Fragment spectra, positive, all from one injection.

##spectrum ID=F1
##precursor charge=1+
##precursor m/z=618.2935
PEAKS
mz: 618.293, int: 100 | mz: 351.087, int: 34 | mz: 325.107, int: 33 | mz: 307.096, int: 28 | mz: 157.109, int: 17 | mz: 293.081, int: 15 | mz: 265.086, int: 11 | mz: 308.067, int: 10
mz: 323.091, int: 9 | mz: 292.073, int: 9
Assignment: By mass alone: 157.109 C6H13N4O+. Elutes at 513 s.

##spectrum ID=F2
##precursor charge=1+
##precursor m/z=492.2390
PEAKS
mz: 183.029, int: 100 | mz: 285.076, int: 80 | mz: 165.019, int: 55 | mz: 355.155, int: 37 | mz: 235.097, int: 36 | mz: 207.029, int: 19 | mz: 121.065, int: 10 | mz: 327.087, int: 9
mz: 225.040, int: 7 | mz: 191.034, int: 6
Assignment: By mass alone: 121.065 C8H9O+. Tentative formulas, best first: C29H34NO6+ (score 0.80, explains 96%). Elutes at 555 s.

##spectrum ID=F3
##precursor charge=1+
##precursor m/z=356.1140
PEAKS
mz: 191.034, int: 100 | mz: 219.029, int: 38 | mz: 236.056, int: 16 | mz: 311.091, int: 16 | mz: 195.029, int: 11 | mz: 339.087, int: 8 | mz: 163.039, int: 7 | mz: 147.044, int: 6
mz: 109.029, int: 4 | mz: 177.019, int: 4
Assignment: Tentatively O=C1CCC(c2c(O)cc3c(c2O)C(=O)CC(c2ccc(O)cc2)O3)N1 or a related isomer (C19H17NO6, [M+H]+). Likely class: Flavonoids. Estimated probability 0.52. Elutes at 556 s.
Structure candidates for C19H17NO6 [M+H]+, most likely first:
O=C1CCC(c2c(O)cc3c(c2O)C(=O)CC(c2ccc(O)cc2)O3)N1: 0.44
O=C1CCC(c2c(O)cc(O)c3c2OC(c2ccc(O)cc2)CC3=O)N1: 0.19
something else: 0.37

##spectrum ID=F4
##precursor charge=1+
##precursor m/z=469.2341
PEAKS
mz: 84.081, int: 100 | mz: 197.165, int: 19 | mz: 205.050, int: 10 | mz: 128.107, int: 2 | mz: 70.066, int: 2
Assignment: Best ion formula, uncertain: C26H33N2O6+. Estimated probability 0.65. Elutes at 488 s.

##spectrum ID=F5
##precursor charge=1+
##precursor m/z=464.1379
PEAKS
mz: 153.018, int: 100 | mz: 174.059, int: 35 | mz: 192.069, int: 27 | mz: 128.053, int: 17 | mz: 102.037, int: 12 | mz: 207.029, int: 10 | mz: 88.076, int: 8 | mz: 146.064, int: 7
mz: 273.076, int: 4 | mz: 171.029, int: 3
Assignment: By mass alone: 88.076 C4H10NO+. Tentative formulas, best first: C22H26NO8S+ (score 0.87, explains 100%). Elutes at 520 s.

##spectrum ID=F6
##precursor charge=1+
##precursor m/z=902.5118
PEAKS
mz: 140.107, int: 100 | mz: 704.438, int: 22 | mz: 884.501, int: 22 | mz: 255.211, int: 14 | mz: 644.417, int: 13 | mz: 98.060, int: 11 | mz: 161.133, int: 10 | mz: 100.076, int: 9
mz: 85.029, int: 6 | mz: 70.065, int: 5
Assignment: Precursor loses H2O to 884.501. Best ion formula, uncertain: C45H76NO17+. Estimated probability 0.80. Elutes at 496 s.
Structure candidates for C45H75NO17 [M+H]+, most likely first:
CC1CCC2(NC1)OC1CC3C4CCC5CC(OC6OC(CO)C(OC7OC(CO)C(O)C(O)C7OC7OC(CO)C(O)C(O)C7O)C(O)C6O)CCC5(C)C4CCC3(C)C1C2C: 0.32
something else: 0.68

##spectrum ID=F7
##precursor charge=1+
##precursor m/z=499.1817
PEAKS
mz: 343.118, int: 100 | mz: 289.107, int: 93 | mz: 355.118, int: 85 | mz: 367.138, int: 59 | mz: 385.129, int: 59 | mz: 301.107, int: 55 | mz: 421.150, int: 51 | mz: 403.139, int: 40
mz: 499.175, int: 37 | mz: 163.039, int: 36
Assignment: The ion is C23H31O12+. Estimated probability 0.98. Elutes at 517 s.

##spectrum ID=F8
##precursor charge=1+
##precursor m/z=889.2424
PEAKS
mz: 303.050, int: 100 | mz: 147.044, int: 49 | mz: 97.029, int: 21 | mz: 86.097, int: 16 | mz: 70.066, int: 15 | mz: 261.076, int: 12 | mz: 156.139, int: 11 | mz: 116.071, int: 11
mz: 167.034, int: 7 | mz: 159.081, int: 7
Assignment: By mass alone: 156.139 C9H18NO+, 116.071 C5H10NO2+, 97.029 C5H5O2+, 86.097 C5H12N+, 70.066 C4H8N+. Elutes at 527 s.

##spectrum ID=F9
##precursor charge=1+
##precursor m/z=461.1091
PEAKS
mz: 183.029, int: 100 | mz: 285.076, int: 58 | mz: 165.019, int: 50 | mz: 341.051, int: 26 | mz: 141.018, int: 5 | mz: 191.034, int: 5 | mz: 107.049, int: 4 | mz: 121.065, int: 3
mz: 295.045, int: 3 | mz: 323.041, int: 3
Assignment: Precursor loses C6H8O6 to 285.076. Best ion formula, uncertain: C22H21O11+. Estimated probability 0.70. Elutes at 552 s.

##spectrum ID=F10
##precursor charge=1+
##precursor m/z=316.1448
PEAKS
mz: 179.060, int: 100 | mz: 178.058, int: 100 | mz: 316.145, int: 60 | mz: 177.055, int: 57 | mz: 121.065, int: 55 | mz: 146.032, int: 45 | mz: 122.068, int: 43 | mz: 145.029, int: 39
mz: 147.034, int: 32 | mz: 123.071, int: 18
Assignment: By mass alone: 121.065 C8H9O+. Elutes at 564 s.

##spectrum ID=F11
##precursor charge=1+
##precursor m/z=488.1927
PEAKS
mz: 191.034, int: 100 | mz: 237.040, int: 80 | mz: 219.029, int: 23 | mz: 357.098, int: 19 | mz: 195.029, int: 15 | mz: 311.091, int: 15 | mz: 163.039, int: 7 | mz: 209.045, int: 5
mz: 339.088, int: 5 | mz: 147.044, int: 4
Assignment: Tentative formulas, best first: C25H30NO9+ (score 0.84, explains 95%). Elutes at 546 s.

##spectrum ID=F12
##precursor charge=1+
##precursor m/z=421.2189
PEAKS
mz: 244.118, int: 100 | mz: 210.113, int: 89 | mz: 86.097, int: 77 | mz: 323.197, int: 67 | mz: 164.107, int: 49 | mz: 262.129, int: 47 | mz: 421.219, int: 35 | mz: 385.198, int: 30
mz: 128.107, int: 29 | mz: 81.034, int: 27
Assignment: Precursor loses 2 H2O to 385.198. C18H33N2O9+; most likely C18H32N2O9 as [M+H]+. No structure assigned. Likely class: Carboxylic acids and derivatives. Estimated probability 0.88. Elutes at 488 s.

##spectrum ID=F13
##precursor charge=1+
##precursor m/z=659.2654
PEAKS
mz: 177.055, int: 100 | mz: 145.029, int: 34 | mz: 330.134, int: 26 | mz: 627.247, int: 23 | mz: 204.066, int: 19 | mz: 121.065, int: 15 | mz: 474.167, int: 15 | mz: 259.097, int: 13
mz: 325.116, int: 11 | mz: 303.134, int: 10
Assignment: By mass alone: 121.065 C8H9O+. Elutes at 546 s.

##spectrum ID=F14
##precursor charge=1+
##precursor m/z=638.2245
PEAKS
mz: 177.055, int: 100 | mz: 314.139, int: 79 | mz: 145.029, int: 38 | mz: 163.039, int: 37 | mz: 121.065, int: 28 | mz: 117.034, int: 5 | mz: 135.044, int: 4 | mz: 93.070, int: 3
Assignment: Best ion formula, uncertain: C33H36NO12+. Estimated probability 0.75. Elutes at 545 s.

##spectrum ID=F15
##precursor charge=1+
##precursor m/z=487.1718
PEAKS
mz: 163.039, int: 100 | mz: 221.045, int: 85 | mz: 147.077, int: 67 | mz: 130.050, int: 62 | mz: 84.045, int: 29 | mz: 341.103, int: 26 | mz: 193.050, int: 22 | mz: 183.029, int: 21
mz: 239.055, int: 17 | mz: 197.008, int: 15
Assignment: Best ion formula, uncertain: C24H27N2O9+. Estimated probability 0.78. Elutes at 549 s.

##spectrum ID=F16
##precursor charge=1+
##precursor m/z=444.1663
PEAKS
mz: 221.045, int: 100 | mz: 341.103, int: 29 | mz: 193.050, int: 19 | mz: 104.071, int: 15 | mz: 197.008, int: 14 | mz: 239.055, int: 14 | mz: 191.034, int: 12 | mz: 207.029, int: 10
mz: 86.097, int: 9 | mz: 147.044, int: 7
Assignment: Best ion formula, uncertain: C23H26NO8+. Estimated probability 0.87. Elutes at 518 s.

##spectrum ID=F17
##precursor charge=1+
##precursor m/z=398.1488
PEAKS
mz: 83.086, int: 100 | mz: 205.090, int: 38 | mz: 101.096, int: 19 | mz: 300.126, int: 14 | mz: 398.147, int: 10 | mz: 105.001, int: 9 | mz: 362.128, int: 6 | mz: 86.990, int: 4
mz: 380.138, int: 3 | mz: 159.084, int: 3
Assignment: By mass alone: 101.096 C6H13O+, 83.086 C6H11+. Tentative formulas, best first: C15H28NO9S+ (score 0.65, explains 93%). The first would be C15H27NO9S as [M+H]+. Elutes at 538 s.

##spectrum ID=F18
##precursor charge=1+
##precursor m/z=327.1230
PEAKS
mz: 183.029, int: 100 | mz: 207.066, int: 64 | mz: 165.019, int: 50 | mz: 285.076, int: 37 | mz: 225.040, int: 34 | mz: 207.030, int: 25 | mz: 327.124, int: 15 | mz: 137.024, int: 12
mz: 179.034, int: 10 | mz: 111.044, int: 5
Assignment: Precursor loses C3H6 to 285.076. C19H19O5+; most likely C19H18O5 as [M+H]+. No structure assigned. Likely class: Flavonoids. Estimated probability 0.71. Elutes at 526 s.
Structure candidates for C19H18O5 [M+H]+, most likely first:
O=C1CC(c2ccc(O)cc2)Oc2c(CC3CC3)c(O)cc(O)c21: 0.28
CC=CCc1c(O)cc(O)c2c1OC(c1ccc(O)cc1)CC2=O: 0.20
something else: 0.52

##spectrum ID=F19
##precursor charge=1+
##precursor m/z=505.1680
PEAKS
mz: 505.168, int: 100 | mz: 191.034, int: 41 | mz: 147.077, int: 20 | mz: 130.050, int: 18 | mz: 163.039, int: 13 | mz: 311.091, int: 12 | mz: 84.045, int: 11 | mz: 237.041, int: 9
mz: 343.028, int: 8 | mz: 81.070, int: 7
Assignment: By mass alone: 147.077 C5H11N2O3+, 130.050 C5H8NO3+, 84.045 C4H6NO+, 81.070 C6H9+. Elutes at 550 s.

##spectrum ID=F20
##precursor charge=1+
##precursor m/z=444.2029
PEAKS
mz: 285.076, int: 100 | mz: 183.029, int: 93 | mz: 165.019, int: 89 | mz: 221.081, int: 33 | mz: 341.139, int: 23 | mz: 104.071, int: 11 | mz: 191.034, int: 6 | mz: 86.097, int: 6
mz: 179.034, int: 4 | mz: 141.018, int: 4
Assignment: By mass alone: 104.071 C4H10NO2+, 86.097 C5H12N+. Tentative formulas, best first: C24H30NO7+ (score 0.82, explains 100%). Elutes at 533 s.

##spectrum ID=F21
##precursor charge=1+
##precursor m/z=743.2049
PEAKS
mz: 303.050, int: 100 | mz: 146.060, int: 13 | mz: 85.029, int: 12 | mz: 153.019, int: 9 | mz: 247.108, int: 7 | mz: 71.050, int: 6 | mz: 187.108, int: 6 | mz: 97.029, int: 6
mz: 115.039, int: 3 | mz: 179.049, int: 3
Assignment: The ion is C32H39O20+. Likely class: Flavonoids. Estimated probability 1.00. Elutes at 506 s.

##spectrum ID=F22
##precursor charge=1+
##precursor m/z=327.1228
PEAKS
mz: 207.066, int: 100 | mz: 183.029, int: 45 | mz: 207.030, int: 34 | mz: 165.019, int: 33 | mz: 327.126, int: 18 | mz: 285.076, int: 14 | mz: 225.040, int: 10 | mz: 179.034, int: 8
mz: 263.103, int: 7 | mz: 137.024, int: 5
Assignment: Precursor loses C3H6 to 285.076. C19H19O5+; most likely C19H18O5 as [M+H]+. No structure assigned. Likely class: Flavonoids. Estimated probability 0.70. Elutes at 555 s.
Structure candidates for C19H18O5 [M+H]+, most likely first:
O=C1CC(c2ccc(O)cc2)Oc2c(CC3CC3)c(O)cc(O)c21: 0.28
CC=CCc1c(O)cc(O)c2c1OC(c1ccc(O)cc1)CC2=O: 0.20
something else: 0.52

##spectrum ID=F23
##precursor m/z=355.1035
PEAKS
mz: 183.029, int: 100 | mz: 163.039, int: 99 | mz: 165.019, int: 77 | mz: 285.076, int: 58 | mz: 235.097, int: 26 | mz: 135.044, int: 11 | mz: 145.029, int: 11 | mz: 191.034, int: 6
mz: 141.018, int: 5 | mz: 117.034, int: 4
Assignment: [M+H]+ of C16H18O9; best candidate, uncertain: Chlorogenic Acid, O=C(C=Cc1ccc(O)c(O)c1)OC1CC(O)(C(=O)O)CC(O)C1O. Estimated probability 0.57. Elutes at 540 s.
Structure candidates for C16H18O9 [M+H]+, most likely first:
Chlorogenic Acid, O=C(C=Cc1ccc(O)c(O)c1)OC1CC(O)(C(=O)O)CC(O)C1O: 0.57
Cryptochlorogenic acid, O=C(C=Cc1ccc(O)c(O)c1)OC1C(O)CC(O)(C(=O)O)CC1O: 0.10
1-Caffeoylquinic acid, O=C(C=Cc1ccc(O)c(O)c1)OC1(C(=O)O)CC(O)C(O)C(O)C1: 0.07
O=C(O)C1(O)CC(O)C(O)C(O)(C(=O)C=Cc2ccc(O)c(O)c2)C1: 0.04
O=C(C=Cc1ccc(O)c(O)c1)OC1CC(O)CC(O)(C(=O)O)C1O: 0.03
something else: 0.19

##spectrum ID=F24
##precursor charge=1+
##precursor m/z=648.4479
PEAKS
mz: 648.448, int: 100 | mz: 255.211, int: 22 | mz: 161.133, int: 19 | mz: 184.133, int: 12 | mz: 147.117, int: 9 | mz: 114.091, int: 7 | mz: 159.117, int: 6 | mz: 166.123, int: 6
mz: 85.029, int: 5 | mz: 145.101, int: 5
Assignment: C37H62NO8+; most likely C37H61NO8 as [M+H]+. No structure assigned. Likely class: Steroids and steroid derivatives. Estimated probability 0.77. Elutes at 508 s.

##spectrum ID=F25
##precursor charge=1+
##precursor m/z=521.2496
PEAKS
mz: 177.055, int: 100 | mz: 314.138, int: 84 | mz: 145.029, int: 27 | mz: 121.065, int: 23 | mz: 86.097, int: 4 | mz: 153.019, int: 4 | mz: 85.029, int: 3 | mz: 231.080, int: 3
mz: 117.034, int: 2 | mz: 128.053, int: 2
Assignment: C26H37N2O9+; most likely C26H33NO9 as [M+NH4]+. No structure assigned. Likely class: Organooxygen compounds. Estimated probability 0.73. Elutes at 511 s.

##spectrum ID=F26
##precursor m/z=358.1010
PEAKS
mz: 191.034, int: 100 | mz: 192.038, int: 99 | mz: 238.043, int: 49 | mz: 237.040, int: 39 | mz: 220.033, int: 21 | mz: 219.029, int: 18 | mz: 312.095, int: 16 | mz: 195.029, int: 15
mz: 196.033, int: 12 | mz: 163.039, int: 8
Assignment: Precursor loses CH2O2 to 312.095. The ion is C19H17O7+. The selected precursor is its M+1 isotope peak. Elutes at 565 s.

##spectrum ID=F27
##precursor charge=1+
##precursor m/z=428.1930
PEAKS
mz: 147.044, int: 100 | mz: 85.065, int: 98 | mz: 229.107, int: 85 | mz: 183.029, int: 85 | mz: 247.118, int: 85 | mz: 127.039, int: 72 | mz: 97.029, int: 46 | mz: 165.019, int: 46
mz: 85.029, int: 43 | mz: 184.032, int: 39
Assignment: Tentatively CCC(C)C(=O)OCC1OC(OC(=O)C=Cc2ccc(O)cc2)C(O)C(O)C1O or a related isomer (C20H26O9, [M+NH4]+). Estimated probability 0.51. Elutes at 568 s.

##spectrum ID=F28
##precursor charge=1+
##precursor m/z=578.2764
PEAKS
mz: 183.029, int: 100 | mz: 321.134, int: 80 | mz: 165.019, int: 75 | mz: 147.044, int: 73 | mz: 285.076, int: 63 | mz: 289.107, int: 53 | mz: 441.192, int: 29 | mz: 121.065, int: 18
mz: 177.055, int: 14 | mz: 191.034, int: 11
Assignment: By mass alone: 121.065 C8H9O+. Tentative formulas, best first: C33H40NO8+ (score 0.39, explains 100%); C28H45NNaO8S+ (score 0.10, explains 100%). Elutes at 556 s.

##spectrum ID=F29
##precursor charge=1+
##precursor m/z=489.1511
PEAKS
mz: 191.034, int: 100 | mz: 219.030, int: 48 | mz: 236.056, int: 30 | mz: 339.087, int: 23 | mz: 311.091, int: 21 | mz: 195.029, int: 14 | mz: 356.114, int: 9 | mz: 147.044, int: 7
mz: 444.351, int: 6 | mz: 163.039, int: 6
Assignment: Tentative formulas, best first: C23H25N2O10+ (score 0.50, explains 96%). The first would be C23H24N2O10 as [M+H]+. Elutes at 571 s.

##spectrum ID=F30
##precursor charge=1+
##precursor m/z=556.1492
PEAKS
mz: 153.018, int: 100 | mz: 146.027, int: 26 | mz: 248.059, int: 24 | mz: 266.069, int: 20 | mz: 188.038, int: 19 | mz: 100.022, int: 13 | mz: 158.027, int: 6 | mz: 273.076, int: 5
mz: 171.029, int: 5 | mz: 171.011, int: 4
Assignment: Tentative formulas, best first: C24H30NO12S+ (score 0.15, explains 100%). Elutes at 501 s.

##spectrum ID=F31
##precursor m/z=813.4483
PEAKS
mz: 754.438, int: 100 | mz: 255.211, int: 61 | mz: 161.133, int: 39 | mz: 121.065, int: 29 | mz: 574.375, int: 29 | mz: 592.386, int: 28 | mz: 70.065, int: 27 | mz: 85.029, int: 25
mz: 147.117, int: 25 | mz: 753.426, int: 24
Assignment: Precursor loses C2H4O2 to 753.426. Best ion formula, uncertain: C41H66NO15+. The selected precursor is its M+1 isotope peak. Estimated probability 0.71. Elutes at 490 s.

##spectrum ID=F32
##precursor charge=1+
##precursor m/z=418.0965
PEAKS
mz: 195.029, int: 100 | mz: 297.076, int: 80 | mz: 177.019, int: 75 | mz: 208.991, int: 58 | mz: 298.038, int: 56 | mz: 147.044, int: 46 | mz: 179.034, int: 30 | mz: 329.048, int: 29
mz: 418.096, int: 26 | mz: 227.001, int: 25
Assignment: Best ion formula, uncertain: C20H20NO7S+. Estimated probability 0.54. Elutes at 541 s.

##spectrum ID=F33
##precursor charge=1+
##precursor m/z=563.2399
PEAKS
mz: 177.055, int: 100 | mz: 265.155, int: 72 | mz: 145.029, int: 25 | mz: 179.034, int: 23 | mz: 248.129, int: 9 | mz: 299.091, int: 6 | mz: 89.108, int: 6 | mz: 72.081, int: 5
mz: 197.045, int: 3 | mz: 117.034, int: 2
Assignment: By mass alone: 89.108 C4H13N2+, 72.081 C4H10N+. Tentative formulas, best first: C31H35N2O8+ (score 0.27, explains 100%). Elutes at 524 s.

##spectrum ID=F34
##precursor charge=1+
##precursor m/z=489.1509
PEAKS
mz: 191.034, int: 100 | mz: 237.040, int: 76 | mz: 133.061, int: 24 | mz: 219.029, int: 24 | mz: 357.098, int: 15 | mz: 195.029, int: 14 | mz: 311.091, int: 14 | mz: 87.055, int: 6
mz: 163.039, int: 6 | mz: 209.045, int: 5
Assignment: By mass alone: 87.055 C3H7N2O+. Tentative formulas, best first: C23H25N2O10+ (score 0.58, explains 95%). The first would be C23H24N2O10 as [M+H]+. Elutes at 522 s.

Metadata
Organism or sample type: Solanum lycopersicum
Instrument: Q Exactive
Preparation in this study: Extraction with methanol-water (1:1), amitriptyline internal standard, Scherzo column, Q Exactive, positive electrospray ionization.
Sample: method: Scherzo column, positive ESI, Q Exactive; extract: methanol-water (1:1); material: Core
Project: Tomato Endophyte Positive Mode
